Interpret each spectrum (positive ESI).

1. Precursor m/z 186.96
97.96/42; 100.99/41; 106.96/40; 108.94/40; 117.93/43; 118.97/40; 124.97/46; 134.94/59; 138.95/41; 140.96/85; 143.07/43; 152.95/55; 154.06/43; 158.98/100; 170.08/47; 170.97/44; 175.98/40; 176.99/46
Likely inorganic or metal-containing ion. It comes off at 2.2 min.

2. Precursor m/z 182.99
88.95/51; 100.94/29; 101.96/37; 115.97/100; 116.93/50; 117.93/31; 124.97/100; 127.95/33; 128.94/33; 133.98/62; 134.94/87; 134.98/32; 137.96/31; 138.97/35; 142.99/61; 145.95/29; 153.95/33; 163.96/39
Likely inorganic or metal-containing ion. It comes off at 2.3 min.

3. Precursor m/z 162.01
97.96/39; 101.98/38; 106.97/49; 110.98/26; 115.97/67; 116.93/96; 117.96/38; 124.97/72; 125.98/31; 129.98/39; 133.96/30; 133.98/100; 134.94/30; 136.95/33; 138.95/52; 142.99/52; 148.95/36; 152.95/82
Likely inorganic or metal-containing ion. It comes off at 2.3 min.

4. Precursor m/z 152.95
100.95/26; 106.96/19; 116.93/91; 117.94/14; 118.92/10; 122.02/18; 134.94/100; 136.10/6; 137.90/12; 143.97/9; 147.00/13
Likely inorganic or metal-containing ion. It comes off at 2.3 min.

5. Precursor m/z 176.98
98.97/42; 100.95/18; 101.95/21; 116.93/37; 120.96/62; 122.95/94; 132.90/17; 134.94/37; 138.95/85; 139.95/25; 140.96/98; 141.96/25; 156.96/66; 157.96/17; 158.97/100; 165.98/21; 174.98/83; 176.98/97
Likely inorganic or metal-containing ion. It comes off at 2.3 min.

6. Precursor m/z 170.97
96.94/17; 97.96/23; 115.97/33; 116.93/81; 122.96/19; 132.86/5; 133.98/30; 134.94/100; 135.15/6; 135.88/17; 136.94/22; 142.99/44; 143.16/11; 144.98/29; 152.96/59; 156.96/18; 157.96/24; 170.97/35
Likely inorganic or metal-containing ion. This scan alone may not settle the call. It comes off at 2.3 min.

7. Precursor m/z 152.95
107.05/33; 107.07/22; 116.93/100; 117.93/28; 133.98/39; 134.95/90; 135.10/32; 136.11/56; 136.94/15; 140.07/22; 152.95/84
Likely inorganic or metal-containing ion. It comes off at 2.3 min.

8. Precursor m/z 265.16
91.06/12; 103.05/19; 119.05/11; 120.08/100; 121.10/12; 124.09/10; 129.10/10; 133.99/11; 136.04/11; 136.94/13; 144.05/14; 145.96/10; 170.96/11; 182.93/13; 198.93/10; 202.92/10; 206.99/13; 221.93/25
Tentative composition C14H21N2O3+. This scan alone may not settle the call. It comes off at 2.3 min.

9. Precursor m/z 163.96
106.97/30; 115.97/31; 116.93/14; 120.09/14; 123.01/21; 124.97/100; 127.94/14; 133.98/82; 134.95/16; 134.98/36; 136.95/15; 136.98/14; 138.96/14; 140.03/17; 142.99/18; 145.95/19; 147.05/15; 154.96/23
Likely inorganic or metal-containing ion. It comes off at 2.3 min.

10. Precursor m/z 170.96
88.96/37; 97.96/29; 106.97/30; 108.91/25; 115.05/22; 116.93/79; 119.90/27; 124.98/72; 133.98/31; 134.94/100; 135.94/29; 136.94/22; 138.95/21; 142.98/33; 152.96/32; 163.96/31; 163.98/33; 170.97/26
Likely inorganic or metal-containing ion. It comes off at 2.3 min.

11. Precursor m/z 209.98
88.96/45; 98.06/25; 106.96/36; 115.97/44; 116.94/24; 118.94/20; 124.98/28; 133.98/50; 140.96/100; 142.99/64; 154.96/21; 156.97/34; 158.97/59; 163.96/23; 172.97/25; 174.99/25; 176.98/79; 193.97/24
Likely inorganic or metal-containing ion. It comes off at 2.4 min.

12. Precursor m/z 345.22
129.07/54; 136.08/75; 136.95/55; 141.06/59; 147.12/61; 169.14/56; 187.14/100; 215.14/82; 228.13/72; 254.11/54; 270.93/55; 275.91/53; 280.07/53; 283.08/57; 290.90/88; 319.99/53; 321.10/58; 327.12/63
Tentative composition C20H29N2O3+. It comes off at 2.4 min.

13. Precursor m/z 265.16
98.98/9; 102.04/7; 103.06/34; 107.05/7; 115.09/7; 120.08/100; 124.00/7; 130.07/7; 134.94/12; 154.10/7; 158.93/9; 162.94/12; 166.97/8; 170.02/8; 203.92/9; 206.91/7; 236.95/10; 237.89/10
C14H21N2O3+; most likely C14H20N2O3 as [M+H]+. No structure assigned. This scan alone may not settle the call. It comes off at 2.4 min.

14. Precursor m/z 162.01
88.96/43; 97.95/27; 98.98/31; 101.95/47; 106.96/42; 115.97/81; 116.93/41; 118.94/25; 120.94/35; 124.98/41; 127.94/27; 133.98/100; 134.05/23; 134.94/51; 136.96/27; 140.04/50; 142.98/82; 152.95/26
Likely inorganic or metal-containing ion. It comes off at 2.4 min.

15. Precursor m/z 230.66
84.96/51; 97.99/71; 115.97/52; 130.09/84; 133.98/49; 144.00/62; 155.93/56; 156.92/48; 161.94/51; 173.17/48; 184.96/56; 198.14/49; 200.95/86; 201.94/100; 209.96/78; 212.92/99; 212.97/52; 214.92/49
Likely inorganic or metal-containing ion. It comes off at 2.4 min.

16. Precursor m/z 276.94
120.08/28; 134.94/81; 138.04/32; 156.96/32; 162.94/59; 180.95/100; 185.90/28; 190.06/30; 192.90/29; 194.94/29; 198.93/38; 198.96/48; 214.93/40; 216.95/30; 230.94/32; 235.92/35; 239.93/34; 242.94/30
Likely inorganic or metal-containing ion. It comes off at 2.4 min.

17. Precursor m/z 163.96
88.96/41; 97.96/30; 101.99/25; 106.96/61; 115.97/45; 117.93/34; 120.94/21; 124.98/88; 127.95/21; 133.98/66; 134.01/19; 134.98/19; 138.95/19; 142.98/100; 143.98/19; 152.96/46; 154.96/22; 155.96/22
Likely inorganic or metal-containing ion. It comes off at 2.4 min.

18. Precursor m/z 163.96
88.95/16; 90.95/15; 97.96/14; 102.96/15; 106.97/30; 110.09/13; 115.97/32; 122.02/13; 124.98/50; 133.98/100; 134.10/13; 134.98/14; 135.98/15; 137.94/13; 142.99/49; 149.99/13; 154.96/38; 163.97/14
Likely inorganic or metal-containing ion. It comes off at 2.4 min.

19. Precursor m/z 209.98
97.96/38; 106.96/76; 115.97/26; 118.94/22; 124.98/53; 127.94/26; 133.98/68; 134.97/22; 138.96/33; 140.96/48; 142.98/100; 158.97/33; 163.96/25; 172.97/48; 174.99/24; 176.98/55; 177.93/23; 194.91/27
Likely inorganic or metal-containing ion. It comes off at 2.4 min.

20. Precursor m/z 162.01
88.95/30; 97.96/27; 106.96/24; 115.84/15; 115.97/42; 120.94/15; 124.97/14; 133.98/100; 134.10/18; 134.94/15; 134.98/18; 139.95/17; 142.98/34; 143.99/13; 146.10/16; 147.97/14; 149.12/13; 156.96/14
Likely inorganic or metal-containing ion. It comes off at 2.5 min.

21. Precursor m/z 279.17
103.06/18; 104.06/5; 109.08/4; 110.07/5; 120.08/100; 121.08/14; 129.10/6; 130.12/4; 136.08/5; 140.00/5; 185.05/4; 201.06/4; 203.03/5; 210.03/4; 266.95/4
Tentative composition C15H23N2O3+. This scan alone may not settle the call. It comes off at 3.0 min.

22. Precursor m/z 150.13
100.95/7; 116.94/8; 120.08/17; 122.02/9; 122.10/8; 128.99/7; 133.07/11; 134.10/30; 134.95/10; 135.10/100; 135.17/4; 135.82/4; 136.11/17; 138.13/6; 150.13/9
Ion formula C10H16N+; adduct and structure open. Likely class: Pyridines and derivatives. This scan alone may not settle the call. It comes off at 3.4 min.

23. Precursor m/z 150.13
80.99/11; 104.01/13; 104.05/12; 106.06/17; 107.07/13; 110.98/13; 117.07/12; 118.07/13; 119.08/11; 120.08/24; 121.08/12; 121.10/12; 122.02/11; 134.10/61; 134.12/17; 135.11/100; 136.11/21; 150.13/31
Ion formula C10H16N+; adduct and structure open. This scan alone may not settle the call. It comes off at 3.5 min.

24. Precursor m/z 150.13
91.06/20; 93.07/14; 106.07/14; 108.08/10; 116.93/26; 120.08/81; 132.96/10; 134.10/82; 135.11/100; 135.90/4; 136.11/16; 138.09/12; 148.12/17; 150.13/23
Tentative composition C10H16N+. It comes off at 3.6 min.

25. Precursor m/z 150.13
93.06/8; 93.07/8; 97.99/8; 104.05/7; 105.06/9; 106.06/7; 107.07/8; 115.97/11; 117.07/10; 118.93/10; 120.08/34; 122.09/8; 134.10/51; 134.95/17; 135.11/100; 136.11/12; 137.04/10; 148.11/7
Ion formula C10H16N+; adduct and structure open. Likely class: Pyridines and derivatives. This scan alone may not settle the call. It comes off at 3.8 min.

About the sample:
Sample origin: Homo sapiens
Acquired on: maXis
Preparation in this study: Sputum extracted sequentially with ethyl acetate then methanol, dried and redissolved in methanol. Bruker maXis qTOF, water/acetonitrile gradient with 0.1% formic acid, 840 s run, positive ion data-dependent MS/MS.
Run details: extract: ethyl acetate then methanol; material: sputum; method: Bruker maXis qTOF, positive mode, LC-MS/MS; clinical group: cystic fibrosis
Study: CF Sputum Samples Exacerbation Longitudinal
Keywords: cystic fibrosis, sputum
Accession: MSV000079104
